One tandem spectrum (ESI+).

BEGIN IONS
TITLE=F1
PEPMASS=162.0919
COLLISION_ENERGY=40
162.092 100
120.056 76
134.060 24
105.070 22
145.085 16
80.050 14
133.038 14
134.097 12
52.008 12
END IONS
Likely formula C10H11NO ([M+H]+, ion C10H12NO+).

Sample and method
Sample origin: Bacteroides uniformis
MS platform: Thermo Orbitrap Exploris 480
Study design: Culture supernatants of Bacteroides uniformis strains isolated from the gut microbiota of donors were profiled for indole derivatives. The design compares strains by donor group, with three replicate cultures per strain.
Medium: tryptic soy broth
Strain: strain B3
Material: culture supernatant
This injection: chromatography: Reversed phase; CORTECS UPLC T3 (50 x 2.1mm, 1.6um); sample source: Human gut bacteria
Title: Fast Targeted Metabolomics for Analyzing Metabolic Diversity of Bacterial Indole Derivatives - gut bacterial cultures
